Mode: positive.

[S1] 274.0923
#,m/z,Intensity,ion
1,110.062,27,
2,122.061,36,C7H8NO+
3,140.071,27,C7H10NO2+
4,150.055,54,C8H8NO2+
5,164.069,28,
6,168.065,100,C8H10NO3+
7,182.080,27,C9H12NO3+ (C2H4O4 lost)
8,192.066,64,C10H10NO3+ (CH6O4 lost)
9,196.059,30,C9H10NO4+ (C2H6O3 lost)
10,210.077,68,
Call: Best ion formula, uncertain: C11H16NO7+. Retention 0.6 min.

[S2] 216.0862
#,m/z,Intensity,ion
1,82.076,14,
2,98.060,14,C5H8NO+
3,106.066,100,C7H8N+
4,109.064,15,
5,110.062,31,
6,111.056,14,
7,124.077,26,
8,130.053,16,
9,152.070,38,C8H10NO2+ (CH2O2 + H2O lost)
10,170.083,14,
Call: Best ion formula, uncertain: C9H14NO5+. Retention 0.7 min.
Ranked candidates for C9H13NO5 [M+H]+: 4-acetyl-3-(carboxymethyl)pyrrolidine-2-carboxylic acid, CC(=O)C1CNC(C(=O)O)C1CC(=O)O: 0.15; NC(CC1CC(O)C(=O)C2OC12)C(=O)O (in silico): 0.03; other: 0.82

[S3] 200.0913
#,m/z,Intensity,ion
1,108.045,4,
2,108.079,5,
3,110.097,6,C7H12N+ (C2H2O4 lost)
4,112.074,4,
5,136.076,100,C8H10NO+ (CH2O2 + H2O lost)
6,137.079,8,
7,138.091,5,C8H12NO+ (CH2O3 lost)
8,154.086,23,C8H12NO2+ (CH2O2 lost)
9,155.087,3,
10,182.082,13,C9H12NO3+ (H2O lost)
Call: Ion C9H14NO4+, likely [M+H]+ of C9H13NO4; structure open. Retention 0.8 min.

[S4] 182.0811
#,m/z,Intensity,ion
1,108.046,4,
2,108.080,10,C7H10N+ (C2H2O3 lost)
3,110.097,18,
4,122.084,4,
5,123.068,5,
6,136.075,100,C8H10NO+ (CH2O2 lost)
7,137.079,8,
8,138.089,5,
9,154.086,20,C8H12NO2+ (CO lost)
10,182.082,24,precursor
Call: Ion C9H12NO3+, likely [M+H]+ of C9H11NO3; structure open. Retention 0.8 min.

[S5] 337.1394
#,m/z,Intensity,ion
1,118.065,38,C8H8N+
2,130.064,39,C9H8N+
3,131.068,24,
4,132.078,32,
5,144.080,46,C10H10N+
6,146.059,91,
7,156.076,23,
8,188.070,100,C11H10NO2+
9,189.073,34,
10,229.096,23,
Call: Ion C16H21N2O6+, likely [M+H]+ of C16H20N2O6; structure open. A better scan would help confirm this. Retention 0.9 min.

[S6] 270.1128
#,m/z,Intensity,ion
1,132.045,13,C8H6NO+
2,179.083,15,
3,182.059,14,C12H8NO+ (C4H8O2 lost)
4,183.067,12,C12H9NO+•
5,184.076,12,C12H10NO+ (C4H6O2 lost)
6,196.075,18,C13H10NO+ (C3H6O2 lost)
7,209.082,36,C14H11NO+•
8,224.108,71,
9,225.108,11,
10,270.112,100,precursor
Call: Ion C16H16NO3+, likely [M+H]+ of C16H15NO3; structure open. Retention 1.1 min.

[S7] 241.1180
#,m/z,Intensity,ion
1,84.084,6,
2,130.087,9,
3,134.097,100,C9H12N+
4,135.097,14,
5,163.107,6,
6,164.106,10,C10H14NO+ (CH3NO3 lost)
7,167.083,18,
8,178.122,8,
9,194.095,7,
10,196.115,12,
Call: Best ion formula, uncertain: C11H17N2O4+. Retention 1.3 min.

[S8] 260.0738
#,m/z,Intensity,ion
1,121.011,4,C7H5S+
2,133.011,6,C8H5S+
3,151.026,4,
4,170.060,8,C11H8NO+ (C3H6OS lost)
5,173.033,4,
6,174.037,10,C10H8NS+ (C4H6O2 lost)
7,220.034,4,
8,242.063,26,C14H12NOS+ (H2O lost)
9,243.070,7,
10,260.074,100,precursor
Call: Best ion formula, uncertain: C14H14NO2S+. Retention 1.6 min.

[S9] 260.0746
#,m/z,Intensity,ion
1,133.011,25,C8H5S+
2,134.011,4,
3,151.021,3,C8H7OS+
4,170.061,5,
5,173.027,3,
6,174.038,7,
7,216.084,5,C13H14NS+ (CO2 lost)
8,242.063,23,C14H12NOS+ (H2O lost)
9,243.069,4,
10,260.073,100,precursor
Call: Best ion formula, uncertain: C14H14NO2S+. A better scan would help confirm this. Retention 1.7 min.

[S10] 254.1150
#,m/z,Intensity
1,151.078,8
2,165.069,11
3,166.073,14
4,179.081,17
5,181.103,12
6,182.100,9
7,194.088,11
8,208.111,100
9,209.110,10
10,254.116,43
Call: Best ion formula, uncertain: C14H17NNaO2+. Retention 1.7 min.

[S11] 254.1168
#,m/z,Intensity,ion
1,130.064,15,C9H8N+
2,165.071,28,C13H9+ (C3H7NO2 lost)
3,166.073,27,
4,180.081,18,C13H10N+ (C3H6O2 lost)
5,181.101,23,C14H13+ (C2H3NO2 lost)
6,193.089,51,C14H11N+•
7,207.104,17,C15H13N+•
8,208.111,97,C15H14N+ (CH2O2 lost)
9,209.117,23,
10,254.118,100,precursor
Call: Ion C16H16NO2+, likely [M+H]+ of C16H15NO2; structure open. A better scan would help confirm this. Retention 1.7 min.

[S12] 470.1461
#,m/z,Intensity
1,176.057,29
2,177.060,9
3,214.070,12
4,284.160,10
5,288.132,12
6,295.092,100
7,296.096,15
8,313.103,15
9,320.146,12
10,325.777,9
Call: Not annotated. Retention 1.7 min.

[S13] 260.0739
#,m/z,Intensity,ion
1,121.011,6,C7H5S+
2,133.011,21,C8H5S+
3,147.028,3,
4,161.007,2,
5,174.038,7,C10H8NS+ (C4H6O2 lost)
6,188.019,3,
7,216.083,4,C13H14NS+ (CO2 lost)
8,242.062,22,C14H12NOS+ (H2O lost)
9,243.066,3,
10,260.073,100,precursor
Call: Best ion formula, uncertain: C14H14NO2S+. A better scan would help confirm this. Retention 1.7 min.

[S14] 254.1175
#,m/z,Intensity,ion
1,165.070,15,C13H9+ (C3H7NO2 lost)
2,166.068,15,
3,180.082,15,C13H10N+ (C3H6O2 lost)
4,191.085,15,C15H11+ (CH5NO2 lost)
5,193.089,54,C14H11N+•
6,206.095,13,C15H12N+ (CH4O2 lost)
7,207.104,16,C15H13N+•
8,208.111,99,C15H14N+ (CH2O2 lost)
9,209.115,17,
10,254.117,100,precursor
Call: Ion C16H16NO2+, likely [M+H]+ of C16H15NO2; structure open. A better scan would help confirm this. Retention 1.7 min.

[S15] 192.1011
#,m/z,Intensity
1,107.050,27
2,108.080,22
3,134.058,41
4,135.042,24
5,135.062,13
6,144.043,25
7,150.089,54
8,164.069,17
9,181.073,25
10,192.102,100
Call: Composition C11H14NO2+; not identified further. A better scan would help confirm this. Much of the strong signal is not assigned to this ion. Retention 2.2 min.

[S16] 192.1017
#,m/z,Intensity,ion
1,107.051,23,
2,108.081,20,C7H10N+ (C4H4O2 lost)
3,128.049,46,C9H6N+ (C2H8O2 lost)
4,134.061,35,C8H8NO+ (C3H6O lost)
5,135.044,12,C8H7O2+ (C3H7N lost)
6,144.043,37,C9H6NO+ (C2H8O lost)
7,146.060,91,C9H8NO+ (C2H6O lost)
8,150.090,30,
9,181.077,13,
10,192.101,100,precursor
Call: Composition C11H14NO2+; not identified further. A better scan would help confirm this. Retention 2.3 min.

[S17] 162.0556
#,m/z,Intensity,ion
1,84.958,8,
2,89.042,27,
3,90.043,16,
4,104.062,6,
5,116.050,100,C8H6N+ (CH2O2 lost)
6,134.065,9,
7,144.043,39,
8,145.047,11,
9,145.089,6,
10,162.056,70,precursor
Call: Ion C9H8NO2+, likely [M+H]+ of C9H7NO2; structure open. A better scan would help confirm this. Retention 2.4 min.
Ranked candidates for C9H7NO2 [M+H]+: 2,4-Quinolinediol, Oc1cc(O)c2ccccc2n1: 0.19; 2,8-Quinolinediol, O=c1ccc2cccc(O)c2[nH]1: 0.05; quinoline-2,6-diol, Oc1ccc2nc(O)ccc2c1: 0.04; 7-hydroxy-1H-quinolin-2-one, O=c1ccc2ccc(O)cc2[nH]1: 0.03; other: 0.69

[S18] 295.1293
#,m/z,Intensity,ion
1,93.045,19,C5H5N2+
2,95.061,9,C5H7N2+
3,111.080,7,C7H11O+
4,121.040,76,C6H5N2O+
5,122.042,6,
6,139.050,100,C6H7N2O2+
7,140.047,7,
8,147.054,6,C8H7N2O+
9,182.128,10,
10,295.129,7,precursor
Call: Ion C14H19N2O5+, likely [M+H]+ of C14H18N2O5; structure open. A better scan would help confirm this. Retention 2.6 min.

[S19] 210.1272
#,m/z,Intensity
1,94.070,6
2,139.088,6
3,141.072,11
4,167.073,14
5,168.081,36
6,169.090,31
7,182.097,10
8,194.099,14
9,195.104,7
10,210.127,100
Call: Tentatively Centanafadine, c1ccc2cc(C34CNCC3C4)ccc2c1 or a related isomer (C15H15N, [M+H]+). Retention 2.7 min.

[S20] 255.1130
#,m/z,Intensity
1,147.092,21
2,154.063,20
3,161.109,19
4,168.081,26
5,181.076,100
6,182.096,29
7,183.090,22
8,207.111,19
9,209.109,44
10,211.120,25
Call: Composition C15H15N2O2+; not identified further. A better scan would help confirm this. Retention 2.7 min.

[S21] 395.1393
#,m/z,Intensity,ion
1,124.086,19,C6H10N3+
2,148.074,21,C7H8N4+•
3,186.035,20,C8H10O3S+•
4,204.045,55,
5,206.080,46,C11H12NO3+
6,222.073,34,
7,224.093,34,C11H14NO4+
8,272.057,38,
9,393.211,100,
10,395.140,46,precursor
Call: Ion C17H23N4O5S+, likely [M+H]+ of C17H22N4O5S; structure open. A better scan would help confirm this. Retention 2.8 min.
Ranked candidates for C17H22N4O5S [M+H]+: Cc1cc(C)nc(NS(=O)(=O)c2ccc(NC3CC(O)C(CO)O3)cc2)n1 (in silico): 0.12; other: 0.88

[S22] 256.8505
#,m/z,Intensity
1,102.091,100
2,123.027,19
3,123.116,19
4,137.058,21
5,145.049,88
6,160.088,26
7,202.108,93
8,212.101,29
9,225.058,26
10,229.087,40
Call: Unknown. Retention 2.8 min.

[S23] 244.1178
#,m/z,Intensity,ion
1,82.067,7,
2,110.059,8,
3,113.060,10,C6H9O2+
4,129.072,7,
5,134.096,40,C9H12N+
6,135.100,13,
7,138.091,100,C8H12NO+
8,139.093,13,
9,152.106,16,C9H14NO+ (C2H4O4 lost)
10,180.103,57,
Call: Composition C11H18NO5+; not identified further. A better scan would help confirm this. Retention 2.8 min.

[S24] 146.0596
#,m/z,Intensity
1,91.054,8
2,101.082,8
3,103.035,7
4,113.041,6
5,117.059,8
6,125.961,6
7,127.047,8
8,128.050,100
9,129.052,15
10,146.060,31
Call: Composition C9H8NO+; not identified further. A better scan would help confirm this. Retention 2.8 min.

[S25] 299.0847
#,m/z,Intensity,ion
1,173.029,7,
2,211.123,21,C14H15N2+ (C2O2S lost)
3,213.047,48,C12H9N2S+ (C4H6O2 lost)
4,214.054,23,C12H10N2S+•
5,222.115,11,C15H14N2+•
6,223.123,7,C15H15N2+ (CO2S lost)
7,227.063,7,C13H11N2S+ (C3H4O2 lost)
8,255.095,100,C15H15N2S+ (CO2 lost)
9,256.098,18,
10,299.085,46,precursor
Call: Best ion formula, uncertain: C16H15N2O2S+. Retention 3.1 min.

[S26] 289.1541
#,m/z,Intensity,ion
1,98.097,45,
2,130.065,100,C9H8N+
3,131.068,12,
4,144.081,12,C10H10N+
5,169.077,55,
6,186.127,72,C13H16N+
7,187.129,16,
8,225.138,37,C15H17N2+ (CH2O2 + H2O lost)
9,243.147,39,
10,271.147,22,
Call: Ion C16H21N2O3+, likely [M+H]+ of C16H20N2O3; structure open. A better scan would help confirm this. Retention 3.3 min.
Ranked candidates for C16H20N2O3 [M+H]+: 2-[(2-indol-1-ylacetyl)amino]-4-methylpentanoic acid, CC(C)CC(NC(=O)Cn1ccc2ccccc21)C(=O)O: 0.13; Indole-3-acetyl-L-leucine, CC(C)CC(NC(=O)Cc1c[nH]c2ccccc12)C(=O)O: 0.04; 2-(3-indol-1-ylpropanoylamino)-3-methylbutanoic acid, CC(C)C(NC(=O)CCn1ccc2ccccc21)C(=O)O: 0.03; N-(2-methylbutanoyl)-tryptophan, CCC(C)C(=O)NC(Cc1c[nH]c2ccccc12)C(=O)O: 0.03; other: 0.77

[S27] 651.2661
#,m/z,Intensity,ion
1,243.112,6,C14H15N2O2+
2,261.123,12,C14H17N2O3+
3,303.134,54,C16H19N2O4+
4,304.137,7,
5,319.129,7,C16H19N2O5+
6,320.135,5,C13H22NO8+
7,321.144,100,C16H21N2O5+
8,322.147,17,
9,449.196,4,
10,589.262,4,
Call: Best ion formula, uncertain: C33H39N4O10+. Retention 3.4 min.

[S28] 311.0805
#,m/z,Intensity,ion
1,92.050,9,C6H6N+ (piece *c1ccc(N)cc1)
2,108.045,40,C6H6NO+
3,141.052,7,
4,154.060,13,C6H8N3O2+ (piece *Nc1cc(OC)nc(OC)n1)
5,156.012,26,C6H6NO2S+ (piece *S(=O)(=O)c1ccc(N)cc1)
6,156.077,100,C6H10N3O2+ (piece *Nc1cc(OC)nc(OC)n1)
7,173.057,16,C9H7N3O+•
8,218.023,11,C6H8N3O4S+ (piece *S(=O)(=O)Nc1cc(OC)nc(OC)n1)
9,245.103,13,C12H13N4O2+ (H2O2S lost)
10,311.080,11,precursor
Call: [M+H]+ of C12H14N4O4S, probably Sulfadimethoxine, COc1cc(NS(=O)(=O)c2ccc(N)cc2)nc(OC)n1. Retention 3.8 min.
Ranked candidates for C12H14N4O4S [M+H]+: Sulfadimethoxine, COc1cc(NS(=O)(=O)c2ccc(N)cc2)nc(OC)n1: 0.78; sulphamoprine, COc1cc(OC)nc(NS(=O)(=O)c2ccc(N)cc2)n1: 0.09; Sulfadoxine, COc1ncnc(NS(=O)(=O)c2ccc(N)cc2)c1OC: 0.05; other: 0.08

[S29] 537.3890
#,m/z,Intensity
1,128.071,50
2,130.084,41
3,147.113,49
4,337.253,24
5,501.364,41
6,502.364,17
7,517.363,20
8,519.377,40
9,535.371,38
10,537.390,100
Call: Ion C30H53N2O6+, likely [M+H]+ of C30H52N2O6; structure open. Retention 3.9 min.

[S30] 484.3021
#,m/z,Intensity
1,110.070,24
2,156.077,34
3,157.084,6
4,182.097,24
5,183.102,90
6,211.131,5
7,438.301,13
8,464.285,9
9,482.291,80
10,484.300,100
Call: Unassigned. Retention 4.0 min.

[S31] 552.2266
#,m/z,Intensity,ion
1,182.090,1,
2,183.102,3,
3,196.112,10,C14H14N+
4,197.118,100,C11H17O3+
5,198.121,17,
6,199.101,1,
7,263.058,2,
Call: Best ion formula, uncertain: C23H38NO14+. A better scan would help confirm this. Retention 4.1 min.

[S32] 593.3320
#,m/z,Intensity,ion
1,183.106,7,
2,225.112,10,
3,343.164,91,C19H23N2O4+
4,344.172,100,C19H24N2O4+•
5,345.175,25,
6,388.287,7,
7,468.244,17,
8,469.257,15,C28H37O6+
9,470.265,24,C26H36N3O5+
10,591.319,12,
Call: Ion C33H45N4O6+, likely [M+H]+ of C33H44N4O6; structure open. Likely class: Tetrapyrroles and derivatives. Retention 4.2 min.
Ranked candidates for C33H44N4O6 [M+H]+: CCC1=C(C)C(=O)NC1CC1=NC(=Cc2[nH]c(CC3NC(=O)C(CC)C3C)c(C)c2CCC(=O)O)C(CCC(=O)O)=C1C (in silico): 0.12; CCC=C(C)C(Cc1[nH]c(C=C2N=C(CC3NC(=O)C(C)=C3CC)C(C)=C2CCC(=O)O)c(CCC(=O)O)c1C)NC=O: 0.04; other: 0.84

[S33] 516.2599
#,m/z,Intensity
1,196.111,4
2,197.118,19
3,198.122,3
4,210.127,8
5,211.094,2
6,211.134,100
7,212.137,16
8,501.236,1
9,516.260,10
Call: Best ion formula, uncertain: C28H38NO8+. A better scan would help confirm this. Retention 4.3 min.

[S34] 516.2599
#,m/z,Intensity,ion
1,183.102,11,C10H15O3+
2,197.117,16,C11H17O3+
3,209.117,7,C12H17O3+
4,210.127,9,C15H16N+
5,211.097,66,C11H15O4+
6,211.134,100,C12H19O3+
7,212.103,7,
8,212.137,11,
9,227.129,41,
10,516.259,9,precursor
Call: Best ion formula, uncertain: C28H38NO8+. A better scan would help confirm this. Retention 4.4 min.

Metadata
Source: Mus musculus
Acquired on: impact
This injection: health: healthy; method: C18 RP-UHPLC, Bruker Maxis Impact, positive ESI; extract: methanol-water (1:1); material: caecum tissue
Title: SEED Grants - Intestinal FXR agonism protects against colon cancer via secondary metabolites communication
